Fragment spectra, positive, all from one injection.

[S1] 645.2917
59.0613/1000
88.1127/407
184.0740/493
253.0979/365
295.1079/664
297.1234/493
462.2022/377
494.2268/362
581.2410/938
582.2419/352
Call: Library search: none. No confident formula. By mass alone: 88.1127 C5H14N+, 59.0613 C2H7N2+. Elutes at 2.0 min.

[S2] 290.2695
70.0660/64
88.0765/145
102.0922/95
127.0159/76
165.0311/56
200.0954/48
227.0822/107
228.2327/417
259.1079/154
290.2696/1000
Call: [M+H]+ of C16H35NO3; probably 2-[decyl-[2-(2-hydroxyethoxy)ethyl]amino]ethanol, CCCCCCCCCCN(CCO)CCOCCO or a near isomer. Estimated probability 0.72. Elutes at 2.0 min.
Candidates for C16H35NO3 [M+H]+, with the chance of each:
  2-[decyl-[2-(2-hydroxyethoxy)ethyl]amino]ethanol, CCCCCCCCCCN(CCO)CCOCCO: 0.72
  none of these: 0.28
Peak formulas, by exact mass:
  290.2696 = C16H36NO3+ (precursor)
  228.2327 = C14H30NO+
  102.0922 = C5H12NO+
  88.0765 = C4H10NO+
  70.0660 = C4H8N+

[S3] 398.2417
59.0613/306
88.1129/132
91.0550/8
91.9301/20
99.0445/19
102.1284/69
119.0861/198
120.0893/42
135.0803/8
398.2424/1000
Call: Ion formula probably C21H33N3NaO3+. Another ion of the same compound would help confirm this. Estimated probability 0.67. Elutes at 2.0 min.
Peak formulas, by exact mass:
  398.2424 = C21H33N3NaO3+ (precursor)
  119.0861 = C9H11+
  102.1284 = C6H16N+
  99.0445 = C5H7O2+
  88.1129 = C5H14N+
  59.0613 = C2H7N2+

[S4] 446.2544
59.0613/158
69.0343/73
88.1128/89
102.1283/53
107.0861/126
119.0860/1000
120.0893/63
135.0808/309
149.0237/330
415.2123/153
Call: Ion C25H36NO6+, likely [M+NH4]+ of C25H32O6; structure open. A better scan would help confirm this. Estimated probability 0.77. Elutes at 2.0 min.
Candidates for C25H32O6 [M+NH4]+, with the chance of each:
  Cc1ccc(C2OC(C(O)CO)C3OC(c4ccc(C)c(C)c4)OC(C)C3O2)cc1C: 0.11
  Cc1ccc(C2OC3COC(c4ccc(C(C)C)cc4)OC3C(C(O)CO)O2)cc1C: 0.07
  Cc1ccc(C2OCC3OC(c4ccc(C(C)C)cc4)OC(C(O)CO)C3O2)cc1C: 0.04
  none of these: 0.78
Peak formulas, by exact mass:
  415.2123 = C24H31O6+
  149.0237 = C8H5O3+
  135.0808 = C9H11O+
  119.0860 = C9H11+
  107.0861 = C8H11+
  69.0343 = C4H5O+

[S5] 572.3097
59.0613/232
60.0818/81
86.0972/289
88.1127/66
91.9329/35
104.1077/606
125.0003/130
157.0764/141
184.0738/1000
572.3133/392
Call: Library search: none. No confident formula. By mass alone: 104.1077 C5H14NO+, 88.1127 C5H14N+, 86.0972 C5H12N+, 60.0818 C3H10N+, 59.0613 C2H7N2+. Commonly read as 104.1077 (choline), though other structures fit. Elutes at 2.0 min.

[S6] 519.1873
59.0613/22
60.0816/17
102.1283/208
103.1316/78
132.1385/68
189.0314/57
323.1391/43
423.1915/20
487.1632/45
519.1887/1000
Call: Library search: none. No confident formula. Precursor loses CH4O to 487.1632. By mass alone: 132.1385 C7H18NO+, 102.1283 C6H16N+, 60.0816 C3H10N+, 59.0613 C2H7N2+. Elutes at 2.1 min.

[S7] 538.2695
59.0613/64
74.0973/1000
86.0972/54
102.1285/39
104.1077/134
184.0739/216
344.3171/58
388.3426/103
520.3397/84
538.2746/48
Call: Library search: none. No confident formula. By mass alone: 104.1077 C5H14NO+, 86.0972 C5H12N+, 74.0973 C4H12N+, 59.0613 C2H7N2+. Elutes at 2.2 min.

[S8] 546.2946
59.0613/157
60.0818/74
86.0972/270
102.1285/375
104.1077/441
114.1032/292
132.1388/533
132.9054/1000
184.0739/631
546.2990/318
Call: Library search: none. No confident formula. By mass alone: 132.1388 C7H18NO+, 104.1077 C5H14NO+, 102.1285 C6H16N+, 86.0972 C5H12N+, 60.0818 C3H10N+, 59.0613 C2H7N2+. Commonly read as 104.1077 (choline), though other structures fit. Elutes at 2.2 min.

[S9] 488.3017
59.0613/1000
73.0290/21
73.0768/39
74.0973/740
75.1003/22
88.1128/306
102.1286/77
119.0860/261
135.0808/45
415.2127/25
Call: Ion formula probably C26H43NNaO6+. Another ion of the same compound would help confirm this. Estimated probability 0.80. Elutes at 2.0 min.
Peak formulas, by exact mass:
  135.0808 = C9H11O+
  119.0860 = C9H11+
  102.1286 = C6H16N+
  88.1128 = C5H14N+
  74.0973 = C4H12N+

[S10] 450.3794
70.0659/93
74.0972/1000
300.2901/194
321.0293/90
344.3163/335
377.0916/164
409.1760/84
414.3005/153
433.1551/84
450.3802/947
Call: Ion C24H52NO6+, likely [M+H]+ of C24H51NO6; structure open. Estimated probability 0.75. Elutes at 2.1 min.
Candidates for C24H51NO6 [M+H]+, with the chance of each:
  CCCCCCCCCCCCN(CCOCCOCCO)CCOCCOCCO: 0.28
  CCCCCCCCCCCCN(CCOCCO)CCOCCOCCOCCO (in silico): 0.06
  none of these: 0.66
Peak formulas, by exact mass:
  450.3802 = C24H52NO6+ (precursor)
  344.3163 = C20H42NO3+
  300.2901 = C18H38NO2+
  74.0972 = C4H12N+
  70.0659 = C4H8N+

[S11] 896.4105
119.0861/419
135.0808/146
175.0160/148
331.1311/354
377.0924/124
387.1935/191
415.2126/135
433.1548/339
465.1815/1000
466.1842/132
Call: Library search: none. No confident formula. By mass alone: 119.0861 C9H11+. Elutes at 2.1 min.

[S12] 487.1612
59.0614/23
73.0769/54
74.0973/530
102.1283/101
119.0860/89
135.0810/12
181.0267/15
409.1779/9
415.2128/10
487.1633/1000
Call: Ion formula probably C20H34NaO8P2+. Another ion of the same compound would help confirm this. Elutes at 2.1 min.

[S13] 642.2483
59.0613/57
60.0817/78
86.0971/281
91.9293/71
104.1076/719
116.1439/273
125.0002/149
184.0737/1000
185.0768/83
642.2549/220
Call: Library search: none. No confident formula. By mass alone: 116.1439 C7H18N+, 104.1076 C5H14NO+, 86.0971 C5H12N+, 60.0817 C3H10N+, 59.0613 C2H7N2+. Commonly read as 104.1076 (choline), though other structures fit. Elutes at 2.2 min.

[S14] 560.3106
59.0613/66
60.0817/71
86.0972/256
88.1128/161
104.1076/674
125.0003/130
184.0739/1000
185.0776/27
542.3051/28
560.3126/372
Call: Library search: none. No confident formula. By mass alone: 104.1076 C5H14NO+, 88.1128 C5H14N+, 86.0972 C5H12N+, 60.0817 C3H10N+, 59.0613 C2H7N2+. Commonly read as 104.1076 (choline), though other structures fit. Elutes at 2.2 min.

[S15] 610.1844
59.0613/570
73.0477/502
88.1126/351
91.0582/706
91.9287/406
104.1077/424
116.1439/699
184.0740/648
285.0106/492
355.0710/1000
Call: Likely siloxane background ion. A better scan would help confirm this. Estimated probability 0.93. Elutes at 2.1 min.

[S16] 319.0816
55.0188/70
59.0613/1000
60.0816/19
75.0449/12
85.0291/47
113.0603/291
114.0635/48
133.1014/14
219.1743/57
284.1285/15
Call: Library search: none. No confident formula. By mass alone: 59.0613 C2H7N2+, 55.0188 C3H3O+. Elutes at 2.0 min.

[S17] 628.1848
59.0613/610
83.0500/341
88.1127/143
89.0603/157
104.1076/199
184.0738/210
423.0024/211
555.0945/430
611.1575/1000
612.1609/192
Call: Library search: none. No confident formula. By mass alone: 104.1076 C5H14NO+, 89.0603 C4H9O2+, 88.1127 C5H14N+, 59.0613 C2H7N2+. Commonly read as 104.1076 (choline), 89.0603 (polyethylene glycol unit), though other structures fit. Elutes at 2.0 min.

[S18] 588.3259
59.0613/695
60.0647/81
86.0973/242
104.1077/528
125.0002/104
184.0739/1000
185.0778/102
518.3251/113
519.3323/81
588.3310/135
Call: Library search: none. No confident formula. By mass alone: 104.1077 C5H14NO+, 86.0973 C5H12N+, 59.0613 C2H7N2+. Commonly read as 104.1077 (choline), though other structures fit. Elutes at 2.2 min.

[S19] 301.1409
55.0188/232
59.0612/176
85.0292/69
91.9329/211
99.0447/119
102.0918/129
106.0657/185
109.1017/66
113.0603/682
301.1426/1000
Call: Ion formula probably C16H22NaO4+. The call may need more than this one scan. Estimated probability 0.61. Elutes at 2.0 min.
Peak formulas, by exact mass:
  301.1426 = C16H22NaO4+ (precursor)
  113.0603 = C6H9O2+
  109.1017 = C8H13+
  99.0447 = C5H7O2+
  85.0292 = C4H5O2+
  55.0188 = C3H3O+

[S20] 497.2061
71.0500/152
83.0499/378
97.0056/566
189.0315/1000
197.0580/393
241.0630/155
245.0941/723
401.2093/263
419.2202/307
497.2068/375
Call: Reads as calcium adduct ion (CaC18H39N3O8S+). Estimated probability 0.51. Elutes at 2.1 min.

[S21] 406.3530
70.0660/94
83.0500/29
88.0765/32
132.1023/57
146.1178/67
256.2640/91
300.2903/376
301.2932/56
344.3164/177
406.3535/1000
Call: Tentatively CCCCCCCCCCCCN(CCOCCO)CCOCCOCCO or a related isomer (C22H47NO5, [M+H]+). Class: Organonitrogen compounds. Estimated probability 0.69. Elutes at 2.1 min.
Candidates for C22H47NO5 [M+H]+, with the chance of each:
  CCCCCCCCCCCCN(CCOCCO)CCOCCOCCO: 0.69
  CCCCCCCCCCCCN(CCO)CCOCCOCCOCCO: 0.03
  none of these: 0.28
Peak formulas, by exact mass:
  406.3535 = C22H48NO5+ (precursor)
  344.3164 = C20H42NO3+
  300.2903 = C18H38NO2+
  256.2640 = C16H34NO+
  146.1178 = C7H16NO2+
  132.1023 = C6H14NO2+
  88.0765 = C4H10NO+
  83.0500 = C5H7O+
  70.0660 = C4H8N+

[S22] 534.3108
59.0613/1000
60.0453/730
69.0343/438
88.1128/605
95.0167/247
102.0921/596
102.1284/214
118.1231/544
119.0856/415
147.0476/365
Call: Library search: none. No confident formula. By mass alone: 118.1231 C6H16NO+, 102.1284 C6H16N+, 88.1128 C5H14N+, 60.0453 C2H6NO+, 59.0613 C2H7N2+. Elutes at 2.0 min.

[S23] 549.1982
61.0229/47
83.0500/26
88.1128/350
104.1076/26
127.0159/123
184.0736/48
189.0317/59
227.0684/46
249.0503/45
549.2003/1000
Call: Ion formula probably C22H40NaO10P2+. Another ion of the same compound would help confirm this. Elutes at 2.1 min.

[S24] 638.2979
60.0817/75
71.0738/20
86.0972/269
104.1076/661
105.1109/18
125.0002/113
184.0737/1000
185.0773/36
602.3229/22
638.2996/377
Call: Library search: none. No confident formula. By mass alone: 104.1076 C5H14NO+, 86.0972 C5H12N+, 60.0817 C3H10N+. Commonly read as 104.1076 (choline), though other structures fit. Elutes at 2.1 min.

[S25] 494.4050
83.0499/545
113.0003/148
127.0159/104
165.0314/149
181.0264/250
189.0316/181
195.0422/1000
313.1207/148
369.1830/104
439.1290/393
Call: Ion formula probably C26H56NO7+. A better scan would help confirm this. Elutes at 2.2 min.

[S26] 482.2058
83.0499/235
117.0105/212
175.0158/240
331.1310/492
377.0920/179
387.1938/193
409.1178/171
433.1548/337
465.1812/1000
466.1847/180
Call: Ion formula probably C20H38NO8P2+. Estimated probability 0.72. Elutes at 2.1 min.
Peak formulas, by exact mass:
  465.1812 = C20H35O8P2+
  433.1548 = C19H31O7P2+
  409.1178 = C16H27O8P2+
  175.0158 = C6H8O4P+
  83.0499 = C5H7O+

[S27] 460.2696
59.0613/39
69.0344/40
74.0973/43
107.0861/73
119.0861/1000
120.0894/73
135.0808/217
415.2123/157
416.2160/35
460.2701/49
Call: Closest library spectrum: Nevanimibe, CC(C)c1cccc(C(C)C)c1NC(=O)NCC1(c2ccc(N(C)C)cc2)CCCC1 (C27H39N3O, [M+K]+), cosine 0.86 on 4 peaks; too weak to name it. No confident formula. Precursor loses C2H7N to 415.2123. By mass alone: 119.0861 C9H11+, 107.0861 C8H11+. Elutes at 2.1 min.

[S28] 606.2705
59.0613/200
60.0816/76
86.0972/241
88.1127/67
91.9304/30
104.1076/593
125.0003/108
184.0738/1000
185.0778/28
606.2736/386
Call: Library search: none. No confident formula. By mass alone: 104.1076 C5H14NO+, 88.1127 C5H14N+, 86.0972 C5H12N+, 60.0816 C3H10N+, 59.0613 C2H7N2+. Commonly read as 104.1076 (choline), though other structures fit. Elutes at 2.1 min.

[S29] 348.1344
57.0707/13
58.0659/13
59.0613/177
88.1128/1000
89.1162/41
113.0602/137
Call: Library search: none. Tentative formulas, best first: C20H18N3O3+, score 0.55. The first would be C20H17N3O3 as [M+H]+. If C20H18N3O3+: assigned ions: 113.0602 C6H9O2+, 59.0613 C2H7N2+. Elutes at 2.0 min.

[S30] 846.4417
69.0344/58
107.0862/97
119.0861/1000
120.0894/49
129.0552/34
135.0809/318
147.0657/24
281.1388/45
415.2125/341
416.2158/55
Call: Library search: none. No confident formula. By mass alone: 119.0861 C9H11+, 107.0862 C8H11+. Elutes at 2.2 min.

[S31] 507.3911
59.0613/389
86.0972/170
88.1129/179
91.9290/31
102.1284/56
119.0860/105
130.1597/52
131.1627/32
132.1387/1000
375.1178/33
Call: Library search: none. Tentative formulas, best first: C28H51N4O4+, score 0.12. By mass alone: 132.1387 C7H18NO+, 130.1597 C8H20N+, 119.0860 C9H11+, 102.1284 C6H16N+, 88.1129 C5H14N+, 86.0972 C5H12N+, 59.0613 C2H7N2+. Commonly read as 86.0972 (leucine or isoleucine immonium), though other structures fit. Elutes at 2.0 min.

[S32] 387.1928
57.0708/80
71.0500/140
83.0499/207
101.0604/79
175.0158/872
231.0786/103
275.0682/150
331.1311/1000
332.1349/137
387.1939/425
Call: Ion formula probably C21H27N2O5+. Estimated probability 0.75. Elutes at 2.1 min.
Peak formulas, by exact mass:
  387.1939 = C21H27N2O5+ (precursor)
  331.1311 = C17H19N2O5+
  275.0682 = C13H11N2O5+
  231.0786 = C12H11N2O3+
  101.0604 = C5H9O2+
  83.0499 = C5H7O+
  71.0500 = C4H7O+
  57.0708 = C4H9+

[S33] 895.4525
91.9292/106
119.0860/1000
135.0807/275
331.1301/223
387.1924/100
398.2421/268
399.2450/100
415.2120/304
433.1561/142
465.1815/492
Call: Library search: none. No confident formula. By mass alone: 119.0860 C9H11+. Elutes at 2.1 min.

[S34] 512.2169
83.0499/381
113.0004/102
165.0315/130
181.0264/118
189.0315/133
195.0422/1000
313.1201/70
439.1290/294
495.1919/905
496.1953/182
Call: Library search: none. No confident formula. Precursor loses NH3 to 495.1919. Elutes at 2.1 min.

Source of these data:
Sample origin: Homo sapiens
Acquired on: Q-Exactive
Preparation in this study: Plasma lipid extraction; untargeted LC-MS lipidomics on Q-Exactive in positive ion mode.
Material: plasma
Method: positive mode LC-MS, Q-Exactive
Clinical group: normal control
Project: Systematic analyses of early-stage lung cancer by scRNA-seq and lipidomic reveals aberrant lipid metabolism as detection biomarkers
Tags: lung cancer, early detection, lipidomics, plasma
